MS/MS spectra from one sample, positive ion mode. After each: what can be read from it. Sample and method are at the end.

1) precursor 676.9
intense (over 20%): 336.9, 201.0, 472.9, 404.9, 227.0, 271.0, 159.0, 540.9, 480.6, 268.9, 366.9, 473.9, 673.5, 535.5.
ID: Likely inorganic or metal-containing ion. (p = 0.65). RT 626 s.

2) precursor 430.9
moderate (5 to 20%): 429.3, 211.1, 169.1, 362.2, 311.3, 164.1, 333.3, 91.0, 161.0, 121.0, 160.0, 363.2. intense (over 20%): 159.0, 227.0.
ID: Likely inorganic or metal-containing ion. (p = 0.80). RT 647 s.

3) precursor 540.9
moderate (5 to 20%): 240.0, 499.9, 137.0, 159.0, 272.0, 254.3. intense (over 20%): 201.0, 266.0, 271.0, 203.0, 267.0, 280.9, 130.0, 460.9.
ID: Likely inorganic or metal-containing ion. (p = 0.65). RT 641 s.

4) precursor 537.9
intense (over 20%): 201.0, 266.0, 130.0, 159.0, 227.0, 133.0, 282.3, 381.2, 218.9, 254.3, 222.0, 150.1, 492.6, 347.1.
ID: Likely inorganic or metal-containing ion. (p = 0.65). RT 654 s.

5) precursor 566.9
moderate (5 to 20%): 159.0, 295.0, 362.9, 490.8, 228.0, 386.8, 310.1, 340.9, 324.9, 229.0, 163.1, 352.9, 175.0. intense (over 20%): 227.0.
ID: Likely inorganic or metal-containing ion. (p = 0.65). RT 618 s.

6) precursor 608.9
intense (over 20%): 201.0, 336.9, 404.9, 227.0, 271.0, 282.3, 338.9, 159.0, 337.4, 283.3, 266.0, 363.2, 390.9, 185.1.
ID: Likely inorganic or metal-containing ion. (p = 0.65). RT 679 s.

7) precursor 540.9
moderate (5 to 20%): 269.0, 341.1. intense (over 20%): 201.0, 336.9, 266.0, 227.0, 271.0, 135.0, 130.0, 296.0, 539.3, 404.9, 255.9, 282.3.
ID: Likely inorganic or metal-containing ion. (p = 0.65). RT 633 s.

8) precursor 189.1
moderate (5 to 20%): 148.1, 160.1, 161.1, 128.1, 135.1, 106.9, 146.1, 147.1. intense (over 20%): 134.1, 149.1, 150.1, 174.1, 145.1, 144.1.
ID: Ion formula C12H17N2+; adduct and structure open. A better scan would help confirm this. RT 667 s.

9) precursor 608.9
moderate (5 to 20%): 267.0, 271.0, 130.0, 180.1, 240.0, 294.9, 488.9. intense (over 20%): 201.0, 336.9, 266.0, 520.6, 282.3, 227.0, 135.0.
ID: Likely inorganic or metal-containing ion. (p = 0.65). RT 683 s.

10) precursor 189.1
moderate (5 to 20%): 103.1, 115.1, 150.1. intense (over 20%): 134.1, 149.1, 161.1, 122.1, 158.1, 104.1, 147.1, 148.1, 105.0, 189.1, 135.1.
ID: Ion formula C12H17N2+; adduct and structure open. A better scan would help confirm this. RT 631 s.

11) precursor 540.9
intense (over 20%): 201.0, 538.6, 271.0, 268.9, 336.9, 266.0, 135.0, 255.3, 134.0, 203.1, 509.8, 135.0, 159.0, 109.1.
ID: Likely inorganic or metal-containing ion. (p = 0.65). RT 643 s.

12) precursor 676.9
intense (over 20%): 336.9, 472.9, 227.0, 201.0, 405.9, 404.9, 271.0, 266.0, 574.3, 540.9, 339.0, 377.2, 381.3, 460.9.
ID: Likely inorganic or metal-containing ion. (p = 0.65). RT 627 s.

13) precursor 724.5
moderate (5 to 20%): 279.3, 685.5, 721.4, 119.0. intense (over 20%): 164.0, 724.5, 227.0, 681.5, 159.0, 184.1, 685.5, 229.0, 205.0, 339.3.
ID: Ion formula probably C39H76NNaO7P+. This ion alone may not settle the call. RT 622 s.

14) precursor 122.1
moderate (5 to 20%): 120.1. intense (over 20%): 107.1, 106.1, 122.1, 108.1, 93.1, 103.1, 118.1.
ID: Ion formula C8H12N+; adduct and structure open. A better scan would help confirm this. RT 617 s.

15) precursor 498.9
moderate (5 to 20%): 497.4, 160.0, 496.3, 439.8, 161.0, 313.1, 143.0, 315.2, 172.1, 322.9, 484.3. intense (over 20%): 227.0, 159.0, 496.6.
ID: Likely inorganic or metal-containing ion. A better scan would help confirm this. (p = 0.78). RT 622 s.

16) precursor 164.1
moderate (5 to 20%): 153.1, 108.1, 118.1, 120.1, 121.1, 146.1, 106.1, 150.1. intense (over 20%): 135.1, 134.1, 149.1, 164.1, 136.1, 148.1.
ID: Likely formula C11H17N ([M+H]+, ion C11H18N+). A better scan would help confirm this. (p = 0.91). RT 683 s.

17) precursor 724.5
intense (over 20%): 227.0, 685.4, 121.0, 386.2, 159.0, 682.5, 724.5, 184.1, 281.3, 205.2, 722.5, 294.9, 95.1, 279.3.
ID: Ion formula probably C39H76NNaO7P+. This ion alone may not settle the call. RT 628 s.

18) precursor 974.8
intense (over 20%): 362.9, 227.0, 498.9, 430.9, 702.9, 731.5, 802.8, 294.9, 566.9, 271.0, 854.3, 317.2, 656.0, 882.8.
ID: Ion formula probably C63H108NO6+. A better scan would help confirm this. RT 642 s.

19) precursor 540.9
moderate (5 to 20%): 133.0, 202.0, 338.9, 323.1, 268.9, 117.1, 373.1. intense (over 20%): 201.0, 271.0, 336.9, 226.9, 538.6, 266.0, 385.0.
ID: Likely inorganic or metal-containing ion. (p = 0.65). RT 629 s.

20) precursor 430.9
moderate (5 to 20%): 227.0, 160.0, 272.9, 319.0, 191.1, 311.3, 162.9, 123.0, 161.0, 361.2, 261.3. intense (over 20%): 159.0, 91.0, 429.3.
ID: Likely inorganic or metal-containing ion. (p = 0.80). RT 615 s.

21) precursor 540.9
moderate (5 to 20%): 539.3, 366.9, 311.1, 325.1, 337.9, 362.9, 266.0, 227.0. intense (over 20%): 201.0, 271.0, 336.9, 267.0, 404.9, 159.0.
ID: Likely inorganic or metal-containing ion. (p = 0.65). RT 626 s.

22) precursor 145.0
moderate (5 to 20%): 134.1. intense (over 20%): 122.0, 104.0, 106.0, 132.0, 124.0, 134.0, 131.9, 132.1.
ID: Likely inorganic or metal-containing ion. (p = 0.80). RT 636 s.

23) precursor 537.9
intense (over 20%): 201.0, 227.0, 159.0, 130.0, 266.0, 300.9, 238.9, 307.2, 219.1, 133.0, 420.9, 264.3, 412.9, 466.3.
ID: Likely inorganic or metal-containing ion. (p = 0.65). RT 655 s.

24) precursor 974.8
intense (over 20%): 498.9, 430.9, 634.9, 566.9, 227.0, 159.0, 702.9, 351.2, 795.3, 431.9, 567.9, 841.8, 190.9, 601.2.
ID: Ion formula probably C63H108NO6+. A better scan would help confirm this. RT 683 s.

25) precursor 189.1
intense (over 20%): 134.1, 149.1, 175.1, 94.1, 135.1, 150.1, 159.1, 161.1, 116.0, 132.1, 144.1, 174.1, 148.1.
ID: Ion formula probably C12H17N2+. A better scan would help confirm this. RT 622 s.

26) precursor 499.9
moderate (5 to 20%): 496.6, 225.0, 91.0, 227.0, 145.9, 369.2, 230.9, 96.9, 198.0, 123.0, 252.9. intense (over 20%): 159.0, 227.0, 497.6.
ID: Likely inorganic or metal-containing ion. (p = 0.65). RT 662 s.

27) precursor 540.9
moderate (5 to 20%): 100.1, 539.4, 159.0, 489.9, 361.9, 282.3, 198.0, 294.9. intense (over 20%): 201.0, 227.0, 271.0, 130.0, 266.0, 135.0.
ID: Likely inorganic or metal-containing ion. (p = 0.65). RT 677 s.

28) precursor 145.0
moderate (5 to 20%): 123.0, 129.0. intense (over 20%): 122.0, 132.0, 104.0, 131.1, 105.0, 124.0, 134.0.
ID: Likely inorganic or metal-containing ion. (p = 0.80). RT 635 s.

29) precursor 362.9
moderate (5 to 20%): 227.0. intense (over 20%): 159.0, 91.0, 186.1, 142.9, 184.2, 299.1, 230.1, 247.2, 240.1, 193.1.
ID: Likely inorganic or metal-containing ion. A better scan would help confirm this. (p = 0.74). RT 633 s.

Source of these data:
Sample origin: Homo sapiens
MS platform: maXis
Material: sputum
Extract: ethyl acetate then methanol
Method: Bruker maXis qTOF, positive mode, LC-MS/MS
Clinical group: cystic fibrosis
Project: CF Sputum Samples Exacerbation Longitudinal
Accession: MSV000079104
